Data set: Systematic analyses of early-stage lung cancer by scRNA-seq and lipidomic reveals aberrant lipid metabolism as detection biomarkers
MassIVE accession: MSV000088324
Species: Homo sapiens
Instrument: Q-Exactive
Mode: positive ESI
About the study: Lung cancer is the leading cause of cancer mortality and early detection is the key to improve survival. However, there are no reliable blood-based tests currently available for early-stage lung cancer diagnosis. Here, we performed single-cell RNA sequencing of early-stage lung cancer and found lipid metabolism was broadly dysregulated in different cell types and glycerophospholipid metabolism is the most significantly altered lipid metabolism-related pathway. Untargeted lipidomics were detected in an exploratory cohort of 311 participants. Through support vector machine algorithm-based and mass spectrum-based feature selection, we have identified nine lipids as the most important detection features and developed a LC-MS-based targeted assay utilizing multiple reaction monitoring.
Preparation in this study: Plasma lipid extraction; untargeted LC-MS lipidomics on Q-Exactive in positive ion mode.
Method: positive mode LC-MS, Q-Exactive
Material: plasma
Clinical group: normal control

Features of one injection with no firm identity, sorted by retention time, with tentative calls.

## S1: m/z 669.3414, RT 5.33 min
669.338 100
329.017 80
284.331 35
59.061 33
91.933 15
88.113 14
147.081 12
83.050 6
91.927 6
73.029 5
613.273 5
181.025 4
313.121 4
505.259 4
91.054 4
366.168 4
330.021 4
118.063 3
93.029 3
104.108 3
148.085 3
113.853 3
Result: Fragments with one fitting formula: 88.113 C5H14N+, 73.029 C3H5O2+, 59.061 C2H7N2+.

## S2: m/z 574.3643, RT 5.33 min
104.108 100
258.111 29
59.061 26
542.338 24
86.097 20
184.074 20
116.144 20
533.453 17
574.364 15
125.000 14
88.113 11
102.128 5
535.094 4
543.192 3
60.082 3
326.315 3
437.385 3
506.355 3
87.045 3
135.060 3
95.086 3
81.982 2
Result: Tentative composition C28H58KNO6P+.
Assigned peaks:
- 86.097 C5H12N+
- 88.113 C5H14N+
- 102.128 C6H16N+
- 104.108 C5H14NO+
- 116.144 C7H18N+
- 542.338 C27H54KNO5P+
- 574.364 C28H58KNO6P+ precursor

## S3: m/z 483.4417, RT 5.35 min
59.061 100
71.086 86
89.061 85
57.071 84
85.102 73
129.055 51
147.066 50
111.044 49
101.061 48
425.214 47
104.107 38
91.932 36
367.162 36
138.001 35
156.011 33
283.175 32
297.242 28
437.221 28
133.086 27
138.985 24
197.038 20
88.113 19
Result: Tentative composition C30H59O4+. Likely class: Fatty Acyls.
Assigned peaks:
- 57.071 C4H9+
- 71.086 C5H11+
- 85.102 C6H13+
- 101.061 C5H9O2+
- 111.044 C6H7O2+
- 129.055 C6H9O3+
- 147.066 C6H11O4+
- 297.242 C18H33O3+
